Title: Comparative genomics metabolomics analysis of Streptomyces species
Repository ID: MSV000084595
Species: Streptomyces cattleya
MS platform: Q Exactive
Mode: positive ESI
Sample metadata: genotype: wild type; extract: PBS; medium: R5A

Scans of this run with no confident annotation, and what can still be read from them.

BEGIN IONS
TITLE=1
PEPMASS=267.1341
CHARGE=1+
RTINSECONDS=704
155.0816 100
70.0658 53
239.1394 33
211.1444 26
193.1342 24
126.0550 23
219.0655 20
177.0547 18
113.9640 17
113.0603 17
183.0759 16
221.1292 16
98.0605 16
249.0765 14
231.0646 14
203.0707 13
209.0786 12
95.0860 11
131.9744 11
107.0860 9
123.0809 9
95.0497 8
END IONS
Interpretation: Best ion formula, uncertain: C13H19N2O4+.
Annotated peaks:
70.0658 C4H8N+
95.0497 C6H7O+
95.0860 C7H11+
98.0605 C5H8NO+
107.0860 C8H11+
113.0603 C6H9O2+
123.0809 C8H11O+
126.0550 C6H8NO2+
155.0816 C7H11N2O2+
177.0547 C10H9O3+ (C3H10N2O lost)
183.0759 C8H11N2O3+ (C5H8O lost)
193.1342 C11H17N2O+ (C2H2O3 lost)
203.0707 C12H11O3+ (CH8N2O lost)
211.1444 C11H19N2O2+ (C2O2 lost)
221.1292 C12H17N2O2+ (CH2O2 lost)
239.1394 C12H19N2O3+ (CO lost)

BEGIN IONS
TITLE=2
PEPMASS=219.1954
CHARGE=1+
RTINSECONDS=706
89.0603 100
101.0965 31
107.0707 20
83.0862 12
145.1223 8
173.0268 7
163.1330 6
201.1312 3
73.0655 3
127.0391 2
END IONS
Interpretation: [M+H]+ of C12H26O3, probably 1-[2-(2-butoxyethoxy)ethoxy]butane, CCCCOCCOCCOCCCC.
Structure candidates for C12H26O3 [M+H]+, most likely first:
1-[2-(2-butoxyethoxy)ethoxy]butane, CCCCOCCOCCOCCCC 71%
none of these 29%
Annotated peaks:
83.0862 C6H11+
101.0965 C6H13O+ (piece *CCOCCCC)
107.0707 C4H11O3+
145.1223 C8H17O2+ (piece *CCOCCOCCCC)
163.1330 C8H19O3+ (piece *OCCOCCOCCCC)

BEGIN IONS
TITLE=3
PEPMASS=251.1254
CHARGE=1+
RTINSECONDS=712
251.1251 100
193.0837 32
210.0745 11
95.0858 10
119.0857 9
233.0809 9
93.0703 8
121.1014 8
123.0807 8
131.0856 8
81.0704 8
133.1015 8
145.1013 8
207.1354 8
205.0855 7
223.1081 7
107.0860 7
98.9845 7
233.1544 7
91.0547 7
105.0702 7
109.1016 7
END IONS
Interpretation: Best ion formula, uncertain: C12H20NaO4+.
Annotated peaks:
81.0704 C6H9+
91.0547 C7H7+
93.0703 C7H9+
95.0858 C7H11+
105.0702 C8H9+
107.0860 C8H11+
109.1016 C8H13+
119.0857 C9H11+
121.1014 C9H13+
123.0807 C8H11O+
131.0856 C10H11+
133.1015 C10H13+
145.1013 C11H13+
193.0837 C9H14NaO3+ (C3H6O lost)
207.1354 C11H20NaO2+ (CO2 lost)
251.1251 C12H20NaO4+ precursor

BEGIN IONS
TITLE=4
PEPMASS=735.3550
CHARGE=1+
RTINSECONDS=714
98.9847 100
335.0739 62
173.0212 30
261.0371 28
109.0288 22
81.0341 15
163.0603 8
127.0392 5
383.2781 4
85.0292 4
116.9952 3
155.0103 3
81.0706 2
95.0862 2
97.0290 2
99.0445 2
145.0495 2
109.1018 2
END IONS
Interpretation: Best ion formula, uncertain: C31H60O17P+.
Annotated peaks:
81.0341 C5H5O+
98.9847 H4O4P+
109.0288 C6H5O2+
127.0392 C6H7O3+
163.0603 C6H11O5+
173.0212 C3H10O6P+
261.0371 C6H14O9P+
335.0739 C9H20O11P+

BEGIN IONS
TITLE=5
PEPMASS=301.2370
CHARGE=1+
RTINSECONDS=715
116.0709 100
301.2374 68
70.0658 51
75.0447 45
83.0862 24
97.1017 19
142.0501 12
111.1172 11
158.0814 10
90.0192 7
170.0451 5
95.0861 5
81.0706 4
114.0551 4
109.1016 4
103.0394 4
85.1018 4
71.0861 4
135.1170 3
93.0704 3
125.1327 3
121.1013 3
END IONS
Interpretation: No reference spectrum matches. No formula scored well. Small ions: 111.1172 C8H15+, 97.1017 C7H13+, 95.0861 C7H11+, 83.0862 C6H11+, 75.0447 C3H7O2+, 70.0658 C4H8N+.

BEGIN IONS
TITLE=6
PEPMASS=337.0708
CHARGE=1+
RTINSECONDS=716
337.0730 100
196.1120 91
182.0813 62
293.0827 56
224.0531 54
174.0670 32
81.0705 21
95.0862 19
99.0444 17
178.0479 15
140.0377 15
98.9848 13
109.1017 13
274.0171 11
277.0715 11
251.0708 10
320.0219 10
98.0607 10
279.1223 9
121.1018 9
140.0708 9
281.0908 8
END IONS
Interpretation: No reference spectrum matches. No formula scored well. Precursor loses CO2 to 293.0827, C3H2O3 to 251.0708. Small ions: 140.0708 C7H10NO2+, 121.1018 C9H13+, 109.1017 C8H13+, 99.0444 C5H7O2+, 98.0607 C5H8NO+, 95.0862 C7H11+, 81.0705 C6H9+.

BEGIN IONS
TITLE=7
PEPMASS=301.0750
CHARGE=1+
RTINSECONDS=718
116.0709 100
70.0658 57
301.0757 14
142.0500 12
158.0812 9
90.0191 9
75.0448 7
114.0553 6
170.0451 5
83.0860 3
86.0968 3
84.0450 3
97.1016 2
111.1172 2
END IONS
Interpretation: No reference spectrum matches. No formula scored well. Small ions: 70.0658 C4H8N+.

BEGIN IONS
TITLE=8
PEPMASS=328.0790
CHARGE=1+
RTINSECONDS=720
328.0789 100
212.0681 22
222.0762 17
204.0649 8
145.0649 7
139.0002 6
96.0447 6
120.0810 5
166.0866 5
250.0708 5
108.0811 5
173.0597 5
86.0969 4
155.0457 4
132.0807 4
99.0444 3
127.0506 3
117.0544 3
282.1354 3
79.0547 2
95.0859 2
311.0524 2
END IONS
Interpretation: Best ion formula, uncertain: C15H15NNaO6+. This ion alone may not settle the call.
Annotated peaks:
79.0547 C6H7+
95.0859 C7H11+
96.0447 C5H6NO+
99.0444 C5H7O2+
108.0811 C7H10N+
117.0544 C5H9O3+
120.0810 C8H10N+
132.0807 C9H10N+
139.0002 C4H4NaO4+
145.0649 C10H9O+
166.0866 C9H12NO2+
173.0597 C11H9O2+
212.0681 C11H11NNaO2+
222.0762 C11H12NO4+
250.0708 C12H12NO5+ (C3H3NaO lost)
311.0524 C15H12NaO6+ (NH3 lost)
328.0789 C15H15NNaO6+ precursor
